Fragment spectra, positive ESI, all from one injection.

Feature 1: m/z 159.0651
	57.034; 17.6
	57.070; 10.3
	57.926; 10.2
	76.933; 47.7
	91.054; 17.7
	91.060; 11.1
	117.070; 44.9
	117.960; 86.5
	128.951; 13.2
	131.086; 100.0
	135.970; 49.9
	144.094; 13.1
Tentative composition C7H11O4+. A better scan would help confirm this. Retention time: 4.3 min.

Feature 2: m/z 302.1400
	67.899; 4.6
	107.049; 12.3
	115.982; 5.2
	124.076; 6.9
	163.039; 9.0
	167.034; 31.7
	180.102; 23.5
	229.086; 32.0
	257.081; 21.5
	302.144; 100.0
Fragments with one fitting formula: 124.076 C7H10NO+, 107.049 C7H7O+. Retention time: 4.3 min.

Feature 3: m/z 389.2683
	95.085; 33.4 (C7H11+)
	107.086; 19.7 (C8H11+)
	119.086; 20.3 (C9H11+)
	145.102; 15.8 (C11H13+)
	157.102; 15.8 (C12H13+)
	159.117; 17.7 (C12H15+)
	211.148; 29.4 (C16H19+)
	247.169; 20.8 (C16H23O2+)
	311.201; 16.8 (C21H27O2+)
	317.227; 16.0 (C24H29+)
	335.237; 41.0 (C24H31O+)
	353.248; 100.0 (C24H33O2+)
	371.258; 53.3 (C24H35O3+)
	389.270; 34.3 (C24H37O4+ precursor)
Likely CC(CCC(=O)O)C1CCC2C3C(O)C(O)C4CC(O)CCC4(C)C3CC(O)C12C or a close isomer (C24H40O6, [M+H-2H2O]+). Likely class: Steroids and steroid derivatives. (p = 0.82). Retention time: 4.3 min.
Ranked candidates: 3beta,7alpha,12alpha-Trihydroxychol-5-en-24-oic Acid, CC(CCC(=O)O)C1CCC2C3C(O)C=C4CC(O)CCC4(C)C3CC(O)C12C as [M+H-H2O]+ 11% | CC(CCC(=O)O)C1CCC2C3C(O)C(O)C4CC(O)CCC4(C)C3CC(O)C12C as [M+H-2H2O]+ 5% | CC(CCC(=O)O)C1CCC2C3C(=O)C(O)C4CC(O)CCC4(C)C3CCC12C as [M+H-H2O]+ 4% | not listed 80%

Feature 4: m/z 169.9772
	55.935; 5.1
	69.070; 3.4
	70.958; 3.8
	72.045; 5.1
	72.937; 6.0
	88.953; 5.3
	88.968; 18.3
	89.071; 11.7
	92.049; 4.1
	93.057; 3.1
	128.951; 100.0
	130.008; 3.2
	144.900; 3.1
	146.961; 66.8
Reads as inorganic or metal-containing ion. (p = 0.80). Retention time: 4.3 min.

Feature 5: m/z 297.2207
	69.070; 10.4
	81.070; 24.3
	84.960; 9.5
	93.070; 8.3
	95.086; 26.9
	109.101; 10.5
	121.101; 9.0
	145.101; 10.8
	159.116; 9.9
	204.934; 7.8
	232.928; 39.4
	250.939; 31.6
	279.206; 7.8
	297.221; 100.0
The ion is C21H29O+. A better scan would help confirm this. Retention time: 4.3 min.

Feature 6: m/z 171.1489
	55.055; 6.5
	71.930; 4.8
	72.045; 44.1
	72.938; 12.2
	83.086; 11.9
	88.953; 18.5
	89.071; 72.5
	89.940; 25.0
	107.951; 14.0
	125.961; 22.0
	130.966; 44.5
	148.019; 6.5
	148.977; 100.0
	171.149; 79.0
Tentative composition C9H19N2O+. Retention time: 4.4 min.

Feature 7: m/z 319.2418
	81.070; 6.5 (C6H9+)
	93.070; 4.5 (C7H9+)
	95.085; 6.8 (C7H11+)
	107.085; 5.2 (C8H11+)
	135.117; 5.4 (C10H15+)
	159.117; 13.5 (C12H15+)
	173.132; 4.6 (C13H17+)
	197.133; 6.0 (C15H17+)
	209.132; 13.0 (C16H17+)
	211.148; 10.8 (C16H19+)
	223.148; 14.6 (C17H19+)
	237.164; 8.2 (C18H21+)
	263.179; 12.3 (C20H23+)
	319.242; 100.0 (C24H31+ precursor)
Tentative composition C24H31+. (p = 0.77). Retention time: 4.5 min.

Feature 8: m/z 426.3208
	95.086; 7.8 (C7H11+)
	107.085; 7.6 (C8H11+)
	121.101; 8.4 (C9H13+)
	145.101; 12.5 (C11H13+)
	147.117; 14.0 (C11H15+)
	159.117; 23.3 (C12H15+)
	161.133; 13.6 (C12H17+)
	173.133; 10.2 (C13H17+)
	207.137; 8.5 (C13H19O2+)
	213.164; 9.4 (C16H21+)
	337.252; 29.5 (C24H33O+)
	355.263; 100.0 (C24H35O2+)
	356.266; 15.3
	373.274; 30.5 (C24H37O3+)
[M+NH4]+ of C24H40O5, probably Muricholic acid, CC(CCC(=O)O)C1CCC2C3C(O)C(O)C4CC(O)CCC4(C)C3CCC12C. Likely class: Steroids and steroid derivatives. (p = 0.72). Retention time: 4.5 min.
Ranked candidates for C24H40O5 [M+NH4]+: Muricholic acid, CC(CCC(=O)O)C1CCC2C3C(O)C(O)C4CC(O)CCC4(C)C3CCC12C 72% | CC(CCC(=O)O)C1CCC2C3C(O)CC4CC(O)CCC4(C)C3C(O)CC12C 5% | not listed 23%

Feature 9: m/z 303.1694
	81.070; 2.6
	124.076; 9.0 (C7H10NO+)
	166.086; 12.2 (C9H12NO2+)
	180.102; 9.6 (C10H14NO2+)
	189.946; 2.3
	193.159; 2.6
	202.123; 2.7
	230.143; 3.5
	243.149; 100.0 (C15H19N2O+)
	244.151; 4.1
	261.233; 2.7
	285.158; 2.7
	303.169; 90.0 (C17H23N2O3+ precursor)
[M+H]+ of C17H22N2O3; a weak lead is CCC1=C(C)C(=O)NC1=Cc1[nH]c(C)c(CCC(=O)O)c1C or something close to it. Likely class: Tetrapyrroles and derivatives. (p = 0.51). Retention time: 4.5 min.
Ranked candidates for C17H22N2O3 [M+H]+: CCC1=C(C)C(=O)NC1=Cc1[nH]c(C)c(CCC(=O)O)c1C 29% | CCC1=C(CC)C(=Cc2[nH]cc(CCC(=O)O)c2C)NC1=O 5% | CCC1=C(C)C(=O)NC1=Cc1cc(C)c(CCCC(=O)O)[nH]1 4% | not listed 62%

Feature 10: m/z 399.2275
	83.086; 2.9
	107.049; 25.8 (C7H7O+)
	108.081; 16.5 (C7H10N+)
	126.091; 9.1 (C7H12NO+)
	150.091; 15.6 (C9H12NO+)
	168.102; 100.0 (C9H14NO2+)
	180.101; 5.4 (C10H14NO2+)
	214.122; 14.3 (C14H16NO+)
	274.143; 57.0 (C16H20NO3+)
	275.147; 5.7
	275.175; 19.9 (C16H23N2O2+)
	293.185; 27.4 (C16H25N2O3+)
	339.206; 3.3
	399.225; 7.6 (C23H31N2O4+ precursor)
Likely formula C23H30N2O4 ([M+H]+, ion C23H31N2O4+). (p = 0.84). Retention time: 4.6 min.

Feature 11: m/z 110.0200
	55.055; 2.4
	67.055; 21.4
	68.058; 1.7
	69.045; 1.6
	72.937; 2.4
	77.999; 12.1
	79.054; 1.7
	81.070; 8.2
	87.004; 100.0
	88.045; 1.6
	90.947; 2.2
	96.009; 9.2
Probably not a sample metabolite as such: magnesium adduct ion, MgC2H4N3O+. A better scan would help confirm this. (p = 0.90). Retention time: 4.6 min.

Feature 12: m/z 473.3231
	229.064; 1.6
	268.273; 1.7
	429.684; 1.5
	431.276; 100.0 (C24H40NaO5+)
	432.280; 78.6
	433.283; 9.2
	470.071; 1.9
	471.111; 1.5
	473.324; 13.9 (C27H46NaO5+ precursor)
[M+Na]+ of C27H46O5; a weak lead is CC(C)OC(=O)CCC(C)C1CCC2C3C(O)CC4CC(O)CCC4(C)C3CC(O)C12C or something close to it. (p = 0.51). Retention time: 4.7 min.
Ranked candidates for C27H46O5 [M+Na]+: CC(C)OC(=O)CCC(C)C1CCC2C3C(O)CC4CC(O)CCC4(C)C3CC(O)C12C 21% | CC(C)OC(=O)CCC(C)C1CCC2C3C(O)C(O)C4CC(O)CCC4(C)C3CCC12C 20% | CC(C)OC1CC2CC(O)CCC2(C)C2CC(O)C3(C)C(C(C)CCC(=O)O)CCC3C12 4% | not listed 55%

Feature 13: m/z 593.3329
	57.962; 5.8
	111.111; 7.2
	147.024; 6.6
	172.862; 7.1
	180.101; 78.9 (C10H14NO2+)
	300.139; 8.0 (C21H18NO+)
	301.154; 100.0 (C17H21N2O3+)
	303.169; 10.6 (C17H23N2O3+)
	314.742; 7.3
Tentatively Urobilinogen, CCC1=C(C)C(Cc2[nH]c(Cc3[nH]c(CC4NC(=O)C(C)=C4CC)c(C)c3CCC(=O)O)c(CCC(=O)O)c2C)NC1=O (C33H44N4O6, [M+H]+). Likely class: Tetrapyrroles and derivatives. (p = 0.57). Retention time: 4.7 min.
Ranked candidates for C33H44N4O6 [M+H]+: Urobilinogen, CCC1=C(C)C(Cc2[nH]c(Cc3[nH]c(CC4NC(=O)C(C)=C4CC)c(C)c3CCC(=O)O)c(CCC(=O)O)c2C)NC1=O 57% | not listed 43%

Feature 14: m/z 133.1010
	72.937; 6.0
	74.938; 5.8
	82.968; 5.1
	85.029; 4.8
	89.002; 10.7
	91.054; 34.8 (C7H7+)
	92.900; 9.0
	105.070; 74.8 (C8H9+)
	133.101; 100.0 (C10H13+ precursor)
The ion is C10H13+. A better scan would help confirm this. (p = 0.98). Retention time: 4.7 min.
Ranked candidates: 4-tert-Butylphenol, CC(C)(C)c1ccc(O)cc1 as [M+H-H2O]+ 16% | Cuminyl alcohol, CC(C)c1ccc(CO)cc1 as [M+H-H2O]+ 5% | 2-Methyl-1-phenylpropan-2-ol, CC(C)(O)Cc1ccccc1 as [M+H-H2O]+ 5% | Dicyclopentadiene, C1=CC2C3C=CC(C3)C2C1 as [M+H]+ 4% | not listed 70%

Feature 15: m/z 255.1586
	57.070; 4.8 (C4H9+)
	84.960; 5.0
	109.101; 22.8 (C8H13+)
	125.096; 5.6 (C8H13O+)
	135.080; 4.4 (C9H11O+)
	137.096; 4.2 (C9H13O+)
	139.075; 8.8 (C8H11O2+)
	149.132; 16.9 (C11H17+)
	151.148; 16.2 (C11H19+)
	167.143; 5.6 (C11H19O+)
	191.144; 5.2
	193.158; 5.1 (C13H21O+)
	195.138; 100.0 (C12H19O2+)
	232.927; 7.9
Likely formula C14H22O4 ([M+H]+, ion C14H23O4+). (p = 0.90). Retention time: 4.8 min.

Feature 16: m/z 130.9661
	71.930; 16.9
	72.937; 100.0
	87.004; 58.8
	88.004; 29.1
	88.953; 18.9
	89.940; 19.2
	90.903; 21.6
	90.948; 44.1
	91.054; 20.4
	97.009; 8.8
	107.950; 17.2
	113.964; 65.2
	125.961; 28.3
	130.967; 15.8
Reads as inorganic or metal-containing ion. (p = 0.80). Retention time: 4.8 min.

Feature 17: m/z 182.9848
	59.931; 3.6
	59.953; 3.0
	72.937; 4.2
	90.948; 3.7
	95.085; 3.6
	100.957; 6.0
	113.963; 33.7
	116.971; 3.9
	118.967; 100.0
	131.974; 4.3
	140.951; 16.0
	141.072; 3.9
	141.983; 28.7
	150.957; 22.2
Reads as inorganic or metal-containing ion. (p = 0.80). Retention time: 4.8 min.

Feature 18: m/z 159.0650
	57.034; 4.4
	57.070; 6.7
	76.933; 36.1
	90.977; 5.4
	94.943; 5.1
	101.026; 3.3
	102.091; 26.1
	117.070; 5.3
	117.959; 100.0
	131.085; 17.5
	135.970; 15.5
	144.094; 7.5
Reads as inorganic or metal-containing ion. A better scan would help confirm this. (p = 0.78). Retention time: 4.8 min.

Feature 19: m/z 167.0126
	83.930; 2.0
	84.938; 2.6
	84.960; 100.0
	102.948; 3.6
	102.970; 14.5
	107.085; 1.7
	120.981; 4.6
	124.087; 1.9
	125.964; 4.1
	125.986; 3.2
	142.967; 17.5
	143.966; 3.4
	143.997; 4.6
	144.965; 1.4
Reads as inorganic or metal-containing ion. (p = 0.80). Retention time: 4.9 min.

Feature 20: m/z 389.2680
	81.070; 6.5 (C6H9+)
	121.101; 6.8 (C9H13+)
	147.117; 6.7 (C11H15+)
	149.133; 6.9 (C11H17+)
	157.102; 6.3
	163.112; 6.4 (C11H15O+)
	175.112; 15.6 (C12H15O+)
	177.127; 6.7 (C12H17O+)
	193.123; 16.8 (C12H17O2+)
	195.138; 8.0 (C12H19O2+)
	335.239; 9.8
	353.249; 25.2
	371.258; 30.6 (C24H35O3+)
	389.268; 100.0 (C24H37O4+ precursor)
Likely formula C24H36O4 ([M+H]+, ion C24H37O4+). Likely class: Steroids and steroid derivatives. (p = 0.78). Retention time: 5.0 min.
Ranked candidates for C24H36O4 [M+H]+: 3beta-Hydroxy-7-oxochol-5-en-24-oic Acid, CC(CCC(=O)O)C1CCC2C3C(=O)C=C4CC(O)CCC4(C)C3CCC12C 16% | 3beta-Hydroxy-11-oxo-5beta-chol-8-en-24-oic Acid, CC(CCC(=O)O)C1CCC2C3=C(C(=O)CC21C)C1(C)CCC(O)CC1CC3 12% | 3,6-Diketocholanic acid, CC(CCC(=O)O)C1CCC2C3CC(=O)C4CC(=O)CCC4(C)C3CCC12C 10% | CC(CCC(=O)O)C1CCC2C3C(=O)CC4CCCCC4(C)C3C(=O)CC12C 3% | not listed 59%

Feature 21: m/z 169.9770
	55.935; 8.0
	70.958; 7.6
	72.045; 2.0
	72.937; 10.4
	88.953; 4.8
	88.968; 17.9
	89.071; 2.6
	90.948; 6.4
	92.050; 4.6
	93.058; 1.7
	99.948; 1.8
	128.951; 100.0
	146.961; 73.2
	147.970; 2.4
Reads as inorganic or metal-containing ion. (p = 0.80). Retention time: 5.0 min.

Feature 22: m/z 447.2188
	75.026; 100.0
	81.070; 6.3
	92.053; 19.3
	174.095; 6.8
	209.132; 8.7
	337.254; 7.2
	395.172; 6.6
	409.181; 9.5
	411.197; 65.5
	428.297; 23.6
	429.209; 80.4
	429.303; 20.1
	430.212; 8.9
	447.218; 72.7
Neutral losses: H2O to 429.209, 2 H2O to 411.197. Fragments with one fitting formula: 81.070 C6H9+. Formula candidates: C25H35O5S+ (score 0.26, explains 62%). Retention time: 5.1 min.

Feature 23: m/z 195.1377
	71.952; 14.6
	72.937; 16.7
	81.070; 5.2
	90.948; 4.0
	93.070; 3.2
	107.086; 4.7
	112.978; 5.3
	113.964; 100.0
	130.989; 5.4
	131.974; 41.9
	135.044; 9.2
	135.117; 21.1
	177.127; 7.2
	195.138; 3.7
Likely formula C12H18O2 ([M+H]+, ion C12H19O2+). Some main peaks are unassigned, so the spectrum may be mixed. Retention time: 5.1 min.

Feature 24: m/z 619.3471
	148.073; 22.7 (C7H11NNaO+)
	184.073; 3.7
	202.084; 98.7 (C10H13NNaO2+)
	203.087; 7.8
	283.178; 1.0
	313.151; 3.2
	314.154; 3.3
	315.167; 100.0
	316.171; 10.1
	326.155; 1.4
	327.167; 19.3
	328.170; 2.4
	619.345; 2.0 (C33H48N4NaO6+ precursor)
[M+Na]+ of C33H48N4O6, probably Stercobilinogen, CCC1C(=O)NC(Cc2[nH]c(Cc3[nH]c(CC4NC(=O)C(C)C4CC)c(C)c3CCC(=O)O)c(CCC(=O)O)c2C)C1C. (p = 0.77). Retention time: 5.1 min.
Ranked candidates for C33H48N4O6 [M+Na]+: Stercobilinogen, CCC1C(=O)NC(Cc2[nH]c(Cc3[nH]c(CC4NC(=O)C(C)C4CC)c(C)c3CCC(=O)O)c(CCC(=O)O)c2C)C1C 77% | not listed 23%

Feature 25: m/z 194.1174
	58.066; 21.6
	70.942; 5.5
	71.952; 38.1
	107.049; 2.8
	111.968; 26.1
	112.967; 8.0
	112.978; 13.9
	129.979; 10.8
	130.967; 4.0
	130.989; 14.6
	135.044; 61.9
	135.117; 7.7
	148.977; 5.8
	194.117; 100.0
Likely formula C11H16NO2 ([M]+, ion C11H16NO2+). Retention time: 5.2 min.

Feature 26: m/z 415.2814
	119.085; 23.5 (C9H11+)
	168.839; 6.7
	208.125; 5.6 (C16H16+•)
	226.038; 5.4
	241.092; 5.8
	397.266; 8.6
	415.280; 100.0 (C24H40NaO4+ precursor)
Tentative composition C24H40NaO4+. (p = 0.70). Retention time: 5.3 min.

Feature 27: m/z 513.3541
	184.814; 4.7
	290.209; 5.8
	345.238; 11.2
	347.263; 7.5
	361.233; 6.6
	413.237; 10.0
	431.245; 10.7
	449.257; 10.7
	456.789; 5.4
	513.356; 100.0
Tentative composition C30H50NaO5+. Another ion of the same compound would help confirm this. Retention time: 5.4 min.

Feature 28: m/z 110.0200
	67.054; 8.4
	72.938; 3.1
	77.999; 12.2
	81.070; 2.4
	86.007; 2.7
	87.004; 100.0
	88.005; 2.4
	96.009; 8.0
Probably not a sample metabolite as such: magnesium adduct ion, MgC2H4N3O+. A better scan would help confirm this. (p = 0.90). Retention time: 5.4 min.

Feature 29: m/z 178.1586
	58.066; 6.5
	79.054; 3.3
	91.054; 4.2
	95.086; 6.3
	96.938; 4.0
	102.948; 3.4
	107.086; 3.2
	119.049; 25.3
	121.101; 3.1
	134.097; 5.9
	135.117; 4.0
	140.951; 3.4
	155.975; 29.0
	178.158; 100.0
The ion is C12H20N+. Retention time: 5.4 min.

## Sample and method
Sample origin: Rattus
Mass spectrometer: Q Exactive
Preparation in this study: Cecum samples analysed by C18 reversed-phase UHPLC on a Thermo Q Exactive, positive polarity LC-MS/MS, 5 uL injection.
Material: cecum
Method: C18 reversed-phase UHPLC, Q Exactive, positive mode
Title: SEED - Rat Cecum
Tags: SEED, CMI, rat, cecum
